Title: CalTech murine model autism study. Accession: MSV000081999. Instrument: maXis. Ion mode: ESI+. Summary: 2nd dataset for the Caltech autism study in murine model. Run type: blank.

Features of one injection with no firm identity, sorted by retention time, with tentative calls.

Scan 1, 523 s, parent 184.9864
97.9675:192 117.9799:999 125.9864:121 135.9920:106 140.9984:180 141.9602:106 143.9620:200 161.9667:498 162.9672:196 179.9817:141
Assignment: Reads as inorganic or metal-containing ion.

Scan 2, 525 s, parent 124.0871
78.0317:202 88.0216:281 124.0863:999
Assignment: Ion formula C6H10N3+; adduct and structure open. This scan alone may not settle the call.

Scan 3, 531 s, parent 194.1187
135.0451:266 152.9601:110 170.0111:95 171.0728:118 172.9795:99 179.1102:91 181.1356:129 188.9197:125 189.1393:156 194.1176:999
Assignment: Tentative composition C11H16NO2+. This scan alone may not settle the call.

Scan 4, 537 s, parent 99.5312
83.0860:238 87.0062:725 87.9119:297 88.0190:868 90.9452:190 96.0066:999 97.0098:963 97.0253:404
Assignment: Formula: undetermined. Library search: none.

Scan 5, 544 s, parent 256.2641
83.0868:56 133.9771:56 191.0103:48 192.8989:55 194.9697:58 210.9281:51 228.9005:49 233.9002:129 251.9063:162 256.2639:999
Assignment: Tentative composition C16H34NO+. This scan alone may not settle the call.

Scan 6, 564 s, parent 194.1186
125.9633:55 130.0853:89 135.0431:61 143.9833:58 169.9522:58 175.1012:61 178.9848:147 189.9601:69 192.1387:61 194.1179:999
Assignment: Tentative composition C11H16NO2+. This scan alone may not settle the call.

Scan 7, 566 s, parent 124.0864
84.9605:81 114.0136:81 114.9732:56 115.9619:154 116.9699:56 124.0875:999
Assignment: Tentative composition C6H10N3+. This scan alone may not settle the call.

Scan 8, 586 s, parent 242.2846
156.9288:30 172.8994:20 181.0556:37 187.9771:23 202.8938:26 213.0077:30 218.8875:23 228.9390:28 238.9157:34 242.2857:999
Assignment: Tentative composition C16H36N+.

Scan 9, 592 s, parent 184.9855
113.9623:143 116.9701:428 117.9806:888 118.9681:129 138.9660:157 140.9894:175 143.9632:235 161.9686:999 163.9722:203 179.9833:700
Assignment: Reads as inorganic or metal-containing ion.

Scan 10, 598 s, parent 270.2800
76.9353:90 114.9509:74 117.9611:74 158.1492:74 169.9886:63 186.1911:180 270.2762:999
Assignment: Tentative composition C17H36NO+. This scan alone may not settle the call.

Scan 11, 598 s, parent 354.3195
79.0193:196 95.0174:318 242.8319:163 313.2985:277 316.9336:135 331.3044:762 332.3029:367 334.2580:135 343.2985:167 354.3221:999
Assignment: Formula: undetermined. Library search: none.

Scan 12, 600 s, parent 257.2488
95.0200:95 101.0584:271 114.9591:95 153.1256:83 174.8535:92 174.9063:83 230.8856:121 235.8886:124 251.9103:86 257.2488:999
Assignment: Ion formula C16H33O2+; adduct and structure open. This scan alone may not settle the call.

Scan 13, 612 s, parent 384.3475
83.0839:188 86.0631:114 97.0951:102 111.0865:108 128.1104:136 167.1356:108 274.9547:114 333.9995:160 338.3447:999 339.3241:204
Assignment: Ion formula C23H46NO3+; adduct and structure open.

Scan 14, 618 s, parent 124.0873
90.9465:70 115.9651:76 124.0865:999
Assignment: Tentative composition C6H10N3+. This scan alone may not settle the call.

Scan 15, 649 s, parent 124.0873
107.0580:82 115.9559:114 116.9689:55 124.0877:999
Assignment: Tentative composition C6H10N3+. This scan alone may not settle the call.
